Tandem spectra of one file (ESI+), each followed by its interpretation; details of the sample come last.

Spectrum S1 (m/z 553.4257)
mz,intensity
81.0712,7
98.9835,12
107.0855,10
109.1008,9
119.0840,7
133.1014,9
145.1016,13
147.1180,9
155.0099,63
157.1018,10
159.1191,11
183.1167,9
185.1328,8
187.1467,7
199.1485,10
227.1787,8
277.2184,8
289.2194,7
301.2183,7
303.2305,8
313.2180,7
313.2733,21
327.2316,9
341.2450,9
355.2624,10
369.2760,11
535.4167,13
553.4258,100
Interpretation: Tentative composition C36H57O4+. Retention 6.7 min.

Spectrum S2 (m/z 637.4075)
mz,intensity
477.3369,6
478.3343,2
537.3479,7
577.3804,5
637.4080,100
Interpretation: The ion is C37H58NaO7+. This scan alone may not settle the call. Retention 7.9 min.

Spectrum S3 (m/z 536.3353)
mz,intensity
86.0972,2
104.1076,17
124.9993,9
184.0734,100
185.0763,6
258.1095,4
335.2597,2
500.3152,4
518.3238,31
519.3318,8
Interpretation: Ion C26H51NO8P+, likely [M+H]+ of C26H50NO8P; structure open. Retention 5.8 min.
Assigned peaks: m/z 104.1076 C5H14NO+; m/z 124.9993 C2H6O4P+; m/z 184.0734 C5H15NO4P+; m/z 258.1095 C8H21NO6P+; m/z 500.3152 C26H47NO6P+; m/z 518.3238 C26H49NO7P+

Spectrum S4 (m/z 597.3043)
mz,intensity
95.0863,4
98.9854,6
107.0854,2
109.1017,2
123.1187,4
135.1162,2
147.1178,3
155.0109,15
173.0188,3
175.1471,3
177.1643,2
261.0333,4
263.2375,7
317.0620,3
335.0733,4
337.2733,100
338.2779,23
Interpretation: A weak lead: LPI 18:2, C27H49O12P, [M+H]+. Retention 6.6 min.
Assigned peaks: m/z 95.0863 C7H11+; m/z 155.0109 C3H8O5P+; m/z 263.2375 C18H31O+; m/z 335.0733 C9H20O11P+; m/z 337.2733 C21H37O3+

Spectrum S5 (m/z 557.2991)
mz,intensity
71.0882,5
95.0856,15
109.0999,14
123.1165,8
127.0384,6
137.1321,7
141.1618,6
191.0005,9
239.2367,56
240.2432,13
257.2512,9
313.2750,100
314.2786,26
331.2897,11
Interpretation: The ion is C25H49O11S+. Retention 6.9 min.

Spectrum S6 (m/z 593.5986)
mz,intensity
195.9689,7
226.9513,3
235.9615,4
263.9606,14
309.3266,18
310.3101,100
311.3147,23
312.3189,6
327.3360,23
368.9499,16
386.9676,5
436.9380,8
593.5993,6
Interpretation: Tentatively CCCCCCCCCCCCCCCCCC(=O)NCCNC(=O)CCCCCCCCCCCCCCCCC or a related isomer (C38H76N2O2, [M+H]+). This scan alone may not settle the call. Retention 11.9 min.
Possible structures for C38H76N2O2 [M+H]+ (probability): CCCCCCCCCCCCCCCCCC(=O)NCCNC(=O)CCCCCCCCCCCCCCCCC (69%); none of these (31%)
Assigned peaks: m/z 309.3266 C20H41N2+; m/z 310.3101 C20H40NO+; m/z 327.3360 C20H43N2O+; m/z 593.5993 C38H77N2O2+ (precursor)

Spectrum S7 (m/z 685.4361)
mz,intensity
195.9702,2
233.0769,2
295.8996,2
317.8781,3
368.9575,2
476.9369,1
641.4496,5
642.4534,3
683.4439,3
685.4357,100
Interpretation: The ion is C42H63NaO4P+. Another ion of the same compound would help confirm this. Retention 11.7 min.

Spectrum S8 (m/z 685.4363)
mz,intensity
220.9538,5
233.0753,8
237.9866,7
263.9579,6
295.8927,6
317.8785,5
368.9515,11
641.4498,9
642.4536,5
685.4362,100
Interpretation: The ion is C42H63NaO4P+. Another ion of the same compound would help confirm this. Retention 11.7 min.

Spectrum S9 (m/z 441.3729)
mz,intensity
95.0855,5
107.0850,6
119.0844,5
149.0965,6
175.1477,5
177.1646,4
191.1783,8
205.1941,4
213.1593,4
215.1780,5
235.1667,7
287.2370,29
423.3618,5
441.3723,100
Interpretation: Ion C30H49O2+, likely [M+H]+ of C30H48O2; structure open. Retention 9.4 min.
Possible structures for C30H48O2 [M+H]+ (probability): 11-oxo-alpha-amyrin, CC1CCC2(C)CCC3(C)C(=CC(=O)C4C5(C)CCC(O)C(C)(C)C5CCC43C)C2C1C (30%); C=C(CCC1OC1(C)C)C1CCC2(C)C1CCC1C3(C)CCC(=O)C(C)(C)C3CCC12C (8%); 30-Hydroxylup-20(29)-en-3-one, C=C(CO)C1CCC2(C)CCC3(C)C(CCC4C5(C)CCC(=O)C(C)(C)C5CCC43C)C12 (4%); none of these (58%)
Assigned peaks: m/z 95.0855 C7H11+; m/z 107.0850 C8H11+; m/z 149.0965 C10H13O+; m/z 175.1477 C13H19+; m/z 177.1646 C13H21+; m/z 205.1941 C15H25+; m/z 287.2370 C20H31O+; m/z 423.3618 C30H47O+; m/z 441.3723 C30H49O2+ (precursor)

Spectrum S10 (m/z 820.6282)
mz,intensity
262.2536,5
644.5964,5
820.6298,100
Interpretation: Probably HexCer 40:2;O3, C46H87NO9, as [M+Na]+. This scan alone may not settle the call. Retention 11.6 min.
Assigned peaks: m/z 262.2536 C18H32N+; m/z 820.6298 C46H87NNaO9+ (precursor)

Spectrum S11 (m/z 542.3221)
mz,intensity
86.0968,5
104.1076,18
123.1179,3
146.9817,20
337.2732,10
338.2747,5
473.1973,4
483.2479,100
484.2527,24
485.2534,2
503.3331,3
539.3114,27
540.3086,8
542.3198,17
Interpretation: Ion C26H50NNaO7P+, likely [M+Na]+ of C26H50NO7P; structure open. Retention 6.8 min.
Assigned peaks: m/z 86.0968 C5H12N+; m/z 104.1076 C5H14NO+; m/z 146.9817 C2H5NaO4P+; m/z 337.2732 C21H37O3+; m/z 483.2479 C23H41NaO7P+; m/z 542.3198 C26H50NNaO7P+ (precursor)

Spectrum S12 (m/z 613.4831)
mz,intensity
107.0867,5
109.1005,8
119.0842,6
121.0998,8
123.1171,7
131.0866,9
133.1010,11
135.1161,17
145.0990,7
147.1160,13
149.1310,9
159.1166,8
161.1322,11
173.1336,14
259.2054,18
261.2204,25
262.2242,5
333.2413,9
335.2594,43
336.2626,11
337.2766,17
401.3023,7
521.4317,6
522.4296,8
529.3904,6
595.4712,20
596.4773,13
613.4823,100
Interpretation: Ion C39H65O5+, likely [M+H]+ of C39H64O5; structure open. Retention 9.5 min.
Assigned peaks: m/z 109.1005 C8H13+; m/z 123.1171 C9H15+; m/z 133.1010 C10H13+; m/z 135.1161 C10H15+; m/z 147.1160 C11H15+; m/z 159.1166 C12H15+; m/z 161.1322 C12H17+; m/z 259.2054 C18H27O+; m/z 261.2204 C18H29O+; m/z 333.2413 C21H33O3+; m/z 335.2594 C21H35O3+; m/z 522.4296 C32H58O5+•; m/z 529.3904 C33H53O5+; m/z 595.4712 C39H63O4+; m/z 613.4823 C39H65O5+ (precursor)

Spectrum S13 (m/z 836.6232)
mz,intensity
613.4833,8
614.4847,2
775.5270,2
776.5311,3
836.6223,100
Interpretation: The ion is C46H87NNaO10+. Another ion of the same compound would help confirm this. Retention 10.7 min.

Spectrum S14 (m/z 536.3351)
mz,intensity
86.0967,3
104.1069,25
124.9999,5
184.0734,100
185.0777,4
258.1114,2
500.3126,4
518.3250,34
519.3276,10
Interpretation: Ion C26H51NO8P+, likely [M+H]+ of C26H50NO8P; structure open. Class: Glycerophospholipids. Retention 5.8 min.
Assigned peaks: m/z 104.1069 C5H14NO+; m/z 124.9999 C2H6O4P+; m/z 184.0734 C5H15NO4P+; m/z 500.3126 C26H47NO6P+; m/z 518.3250 C26H49NO7P+

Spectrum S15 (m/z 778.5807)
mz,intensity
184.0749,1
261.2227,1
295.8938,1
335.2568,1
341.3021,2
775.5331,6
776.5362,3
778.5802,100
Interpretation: The ion is C43H81NNaO9+. Another ion of the same compound would help confirm this. Retention 10.7 min.

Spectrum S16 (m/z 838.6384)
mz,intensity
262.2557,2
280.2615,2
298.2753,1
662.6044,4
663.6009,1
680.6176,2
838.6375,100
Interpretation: A weak lead: HexCer 40:1;O4, C46H89NO10, [M+Na]+. Another ion of the same compound would help confirm this. Retention 11.3 min.
Assigned peaks: m/z 280.2615 C16H35NNaO+; m/z 662.6044 C40H81NNaO4+; m/z 838.6375 C46H89NNaO10+ (precursor)

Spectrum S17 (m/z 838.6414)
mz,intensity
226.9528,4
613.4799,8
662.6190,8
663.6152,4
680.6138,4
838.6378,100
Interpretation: Tentative composition C46H89NNaO10+. Retention 11.3 min.
Assigned peaks: m/z 680.6138 C40H83NNaO5+; m/z 838.6378 C46H89NNaO10+ (precursor)

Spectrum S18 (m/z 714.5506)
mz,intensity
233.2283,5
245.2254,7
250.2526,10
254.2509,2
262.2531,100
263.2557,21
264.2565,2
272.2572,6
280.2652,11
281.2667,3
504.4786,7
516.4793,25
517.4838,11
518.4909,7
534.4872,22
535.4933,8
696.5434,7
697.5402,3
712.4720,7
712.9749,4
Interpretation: A weak lead: HexCer 34:2;O3, C40H75NO9, [M+H]+. Retention 9.9 min.
Assigned peaks: m/z 245.2254 C18H29+; m/z 250.2526 C17H32N+; m/z 262.2531 C18H32N+; m/z 504.4786 C33H62NO2+; m/z 516.4793 C34H62NO2+; m/z 534.4872 C34H64NO3+; m/z 696.5434 C40H74NO8+

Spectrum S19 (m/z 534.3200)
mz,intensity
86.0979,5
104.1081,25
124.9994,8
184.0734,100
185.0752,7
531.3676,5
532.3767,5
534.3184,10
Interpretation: A weak lead: PC 18:2, C26H48NO8P, [M+H]+. This scan alone may not settle the call. Retention 5.9 min.
Assigned peaks: m/z 124.9994 C2H6O4P+; m/z 184.0734 C5H15NO4P+; m/z 534.3184 C26H49NO8P+ (precursor)

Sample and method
Source given for the study: food metagenome
Instrument: maXis
This injection: extract: ethanol; method: C18 reversed-phase UHPLC, maXis Impact, positive mode; material: Pu'er tea
Study: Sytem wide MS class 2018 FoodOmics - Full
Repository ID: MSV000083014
